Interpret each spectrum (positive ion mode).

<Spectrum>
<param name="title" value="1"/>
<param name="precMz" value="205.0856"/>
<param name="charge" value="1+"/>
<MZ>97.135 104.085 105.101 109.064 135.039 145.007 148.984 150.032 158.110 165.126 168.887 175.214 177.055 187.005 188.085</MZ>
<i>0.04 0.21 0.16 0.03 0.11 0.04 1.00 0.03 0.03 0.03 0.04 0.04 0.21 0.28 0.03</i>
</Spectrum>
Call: The ion is C12H13O3+. This scan alone may not settle the call. Some main peaks are unassigned, so the spectrum may be mixed. Observed at 4.8 min.

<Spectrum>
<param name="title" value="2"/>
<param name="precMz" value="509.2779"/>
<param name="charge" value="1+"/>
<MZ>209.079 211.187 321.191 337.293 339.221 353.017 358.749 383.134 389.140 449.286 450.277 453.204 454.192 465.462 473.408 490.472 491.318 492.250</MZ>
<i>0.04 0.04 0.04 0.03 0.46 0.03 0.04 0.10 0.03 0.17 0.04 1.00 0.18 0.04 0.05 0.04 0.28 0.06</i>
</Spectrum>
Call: The ion is C29H43NaO4P+. This ion alone may not settle the call. Observed at 5.3 min.

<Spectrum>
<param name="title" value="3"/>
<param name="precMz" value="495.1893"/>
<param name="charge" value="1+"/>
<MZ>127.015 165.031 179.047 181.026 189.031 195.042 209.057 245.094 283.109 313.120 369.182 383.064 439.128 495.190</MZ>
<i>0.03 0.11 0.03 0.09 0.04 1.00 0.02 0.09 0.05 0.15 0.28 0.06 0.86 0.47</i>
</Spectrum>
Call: Losses from the precursor: C4H8 to 439.128. Ranked ion formulas (unconfirmed): C21H37O9P2+, score 0.86. The first would be C21H36O9P2 as [M+H]+. Under C21H37O9P2+: fragments: 439.128 C17H29O9P2+, 383.064 C13H21O9P2+, 369.182 C19H30O5P+, 313.120 C15H22O5P+, 283.109 C14H20O4P+, 245.094 C11H18O4P+, 195.042 C6H12O5P+, 189.031 C7H10O4P+, 181.026 C5H10O5P+, 165.031 C5H10O4P+. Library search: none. Observed at 5.2 min.

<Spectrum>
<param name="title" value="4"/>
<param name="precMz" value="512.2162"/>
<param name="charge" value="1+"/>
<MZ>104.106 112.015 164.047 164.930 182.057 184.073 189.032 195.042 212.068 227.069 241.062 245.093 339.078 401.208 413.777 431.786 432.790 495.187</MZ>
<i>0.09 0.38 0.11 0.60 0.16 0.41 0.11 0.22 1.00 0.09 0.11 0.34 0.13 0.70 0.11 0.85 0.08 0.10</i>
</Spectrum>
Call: Fragments with one fitting formula: 104.106 C5H14NO+. Formula: undetermined. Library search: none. Observed at 4.2 min.

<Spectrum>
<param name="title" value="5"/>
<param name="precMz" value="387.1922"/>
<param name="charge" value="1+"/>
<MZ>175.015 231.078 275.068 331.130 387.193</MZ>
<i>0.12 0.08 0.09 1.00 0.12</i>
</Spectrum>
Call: Best ion formula, uncertain: C22H23N6O+. Possibly formed in the source. (p = 0.67). Observed at 4.6 min.
Assigned peaks: m/z 387.193 precursor; m/z 331.130 C18H15N6O+ loss of C4H8

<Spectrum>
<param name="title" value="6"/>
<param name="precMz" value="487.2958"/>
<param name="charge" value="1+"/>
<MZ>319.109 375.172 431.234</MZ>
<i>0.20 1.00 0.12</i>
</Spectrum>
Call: [M+H]+ of C29H43O4P; best candidate, uncertain: CC(C)(C)c1cc2c(c(C(C)(C)C)c1)OP(=O)(O)Oc1c(cc(C(C)(C)C)cc1C(C)(C)C)C2. Likely class: Organic phosphoric acids and derivatives. (p = 0.54). Observed at 5.2 min.
Possible structures for C29H43O4P [M+H]+ (probability): CC(C)(C)c1cc2c(c(C(C)(C)C)c1)OP(=O)(O)Oc1c(cc(C(C)(C)C)cc1C(C)(C)C)C2: 0.54; CC(C)(C)c1ccc2c(C(C)(C)C)c1Cc1c(C(C)(C)C)ccc(c1C(C)(C)C)OP(=O)(O)O2: 0.04; COP1(=O)Oc2c(cc(C(C)(C)C)cc2C(C)(C)C)-c2cc(C(C)(C)C)cc(C(C)(C)C)c2O1: 0.04; CC(C)(C)c1cc2c(c(C(C)(C)C)c1)Cc1c(cc(C(C)(C)C)cc1C(C)(C)C)OP(=O)(O)O2: 0.04; none of these: 0.34
Assigned peaks: m/z 431.234 C25H36O4P+ loss of C4H8; m/z 375.172 C21H28O4P+ loss of C8H16; m/z 319.109 C17H20O4P+ loss of C12H24

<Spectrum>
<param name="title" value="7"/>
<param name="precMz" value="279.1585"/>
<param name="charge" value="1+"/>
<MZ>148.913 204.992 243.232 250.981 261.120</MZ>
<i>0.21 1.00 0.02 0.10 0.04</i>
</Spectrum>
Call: Best ion formula, uncertain: C16H23O4+. Some main peaks are unassigned, so the spectrum may be mixed. Observed at 4.7 min.

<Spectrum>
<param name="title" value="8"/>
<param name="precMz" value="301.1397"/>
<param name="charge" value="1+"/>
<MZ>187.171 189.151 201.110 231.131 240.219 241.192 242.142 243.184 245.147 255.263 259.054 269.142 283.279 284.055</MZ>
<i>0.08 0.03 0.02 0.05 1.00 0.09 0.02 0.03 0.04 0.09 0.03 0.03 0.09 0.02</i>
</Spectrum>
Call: Best ion formula, uncertain: C16H22NaO4+. This scan alone may not settle the call. Observed at 5.9 min.

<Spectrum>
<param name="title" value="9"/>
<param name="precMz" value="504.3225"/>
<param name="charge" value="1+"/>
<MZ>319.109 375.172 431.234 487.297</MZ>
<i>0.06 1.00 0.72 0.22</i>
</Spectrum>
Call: Best ion formula, uncertain: C29H47NO4P+. (p = 0.59). Observed at 5.2 min.
Possible structures for C29H43O4P [M+NH4]+ (probability): CC(C)(C)c1cc2c(c(C(C)(C)C)c1)OP(=O)(O)Oc1c(cc(C(C)(C)C)cc1C(C)(C)C)C2: 0.47; none of these: 0.53
Assigned peaks: m/z 487.297 C29H44O4P+ loss of NH3; m/z 431.234 C25H36O4P+ loss of C4H11N; m/z 375.172 C21H28O4P+ loss of C8H19N; m/z 319.109 C17H20O4P+ loss of C12H27N

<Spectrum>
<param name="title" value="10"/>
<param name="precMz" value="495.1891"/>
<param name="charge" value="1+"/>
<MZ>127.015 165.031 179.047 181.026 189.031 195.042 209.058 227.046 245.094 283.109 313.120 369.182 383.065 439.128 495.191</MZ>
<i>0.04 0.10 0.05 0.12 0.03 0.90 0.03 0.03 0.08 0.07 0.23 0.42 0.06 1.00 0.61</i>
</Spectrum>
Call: Losses from the precursor: C4H8 to 439.128. Ranked ion formulas (unconfirmed): C21H37O9P2+, score 0.85. The first would be C21H36O9P2 as [M+H]+. Under C21H37O9P2+: assigned ions: 439.128 C17H29O9P2+, 383.065 C13H21O9P2+, 369.182 C19H30O5P+, 313.120 C15H22O5P+, 283.109 C14H20O4P+, 245.094 C11H18O4P+, 195.042 C6H12O5P+, 181.026 C5H10O5P+, 179.047 C6H12O4P+, 165.031 C5H10O4P+, 127.015 C2H8O4P+. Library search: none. Observed at 4.5 min.

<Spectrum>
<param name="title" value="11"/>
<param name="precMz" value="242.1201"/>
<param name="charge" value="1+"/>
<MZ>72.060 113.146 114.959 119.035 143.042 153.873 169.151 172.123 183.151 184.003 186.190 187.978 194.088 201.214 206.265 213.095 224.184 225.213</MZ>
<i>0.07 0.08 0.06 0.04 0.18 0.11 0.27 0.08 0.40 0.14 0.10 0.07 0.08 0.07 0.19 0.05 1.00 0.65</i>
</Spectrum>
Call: Best ion formula, uncertain: C12H20NO2S+. This scan alone may not settle the call. Some main peaks are unassigned, so the spectrum may be mixed. Observed at 5.8 min.

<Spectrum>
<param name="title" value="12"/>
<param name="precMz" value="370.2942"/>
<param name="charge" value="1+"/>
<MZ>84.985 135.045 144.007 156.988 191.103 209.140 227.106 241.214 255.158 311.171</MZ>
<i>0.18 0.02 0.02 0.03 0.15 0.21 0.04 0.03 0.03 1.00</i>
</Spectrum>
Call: The ion is C21H40NO4+. This scan alone may not settle the call. Some main peaks are unassigned, so the spectrum may be mixed. Observed at 5.0 min.

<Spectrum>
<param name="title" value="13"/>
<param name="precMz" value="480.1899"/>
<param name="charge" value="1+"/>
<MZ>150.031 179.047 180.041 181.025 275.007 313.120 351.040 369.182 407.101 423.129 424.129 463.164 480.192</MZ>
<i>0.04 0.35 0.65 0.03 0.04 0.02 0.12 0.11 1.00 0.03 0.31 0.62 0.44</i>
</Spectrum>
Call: Losses from the precursor: NH3 to 463.164, C4H8 to 424.129. Formula: undetermined. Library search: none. Observed at 4.2 min.

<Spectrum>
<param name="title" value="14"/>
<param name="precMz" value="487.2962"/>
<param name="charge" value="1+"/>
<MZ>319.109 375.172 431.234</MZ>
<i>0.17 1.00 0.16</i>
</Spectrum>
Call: [M+H]+ of C29H43O4P; best candidate, uncertain: CC(C)(C)c1cc2c(c(C(C)(C)C)c1)OP(=O)(O)Oc1c(cc(C(C)(C)C)cc1C(C)(C)C)C2. Likely class: Organic phosphoric acids and derivatives. (p = 0.54). Observed at 5.8 min.
Possible structures for C29H43O4P [M+H]+ (probability): CC(C)(C)c1cc2c(c(C(C)(C)C)c1)OP(=O)(O)Oc1c(cc(C(C)(C)C)cc1C(C)(C)C)C2: 0.54; CC(C)(C)c1ccc2c(C(C)(C)C)c1Cc1c(C(C)(C)C)ccc(c1C(C)(C)C)OP(=O)(O)O2: 0.04; COP1(=O)Oc2c(cc(C(C)(C)C)cc2C(C)(C)C)-c2cc(C(C)(C)C)cc(C(C)(C)C)c2O1: 0.04; CC(C)(C)c1cc2c(c(C(C)(C)C)c1)Cc1c(cc(C(C)(C)C)cc1C(C)(C)C)OP(=O)(O)O2: 0.04; none of these: 0.34
Assigned peaks: m/z 431.234 C25H36O4P+ loss of C4H8; m/z 375.172 C21H28O4P+ loss of C8H16; m/z 319.109 C17H20O4P+ loss of C12H24

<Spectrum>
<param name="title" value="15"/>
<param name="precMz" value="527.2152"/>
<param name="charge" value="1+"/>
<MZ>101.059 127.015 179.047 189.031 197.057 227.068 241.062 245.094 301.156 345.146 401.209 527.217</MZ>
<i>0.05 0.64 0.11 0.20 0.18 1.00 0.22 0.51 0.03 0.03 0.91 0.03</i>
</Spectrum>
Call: C22H41O10P2+; most likely C22H40O10P2 as [M+H]+. No structure assigned. (p = 0.81). Observed at 4.3 min.
Possible structures for C22H40O10P2 [M+H]+ (probability): COP(=O)(OC)OCC(CO)(CO)COP(=O)(OC)Oc1ccc(C(C)(C)C)cc1C(C)(C)C (in silico): 0.14; none of these: 0.86
Assigned peaks: m/z 527.217 precursor; m/z 401.209 C20H34O6P+ loss of C2H7O4P; m/z 245.094 C11H18O4P+; m/z 241.062 C11H14O4P+; m/z 227.068 C7H16O6P+; m/z 197.057 C6H14O5P+; m/z 189.031 C7H10O4P+; m/z 179.047 C6H12O4P+; m/z 127.015 C2H8O4P+; m/z 101.059 C5H9O2+

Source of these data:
Species: Homo sapiens
MS platform: LTQ Velos ETD
Method: LC-MS/MS lipidomics positive mode
Material: blood plasma
Clinical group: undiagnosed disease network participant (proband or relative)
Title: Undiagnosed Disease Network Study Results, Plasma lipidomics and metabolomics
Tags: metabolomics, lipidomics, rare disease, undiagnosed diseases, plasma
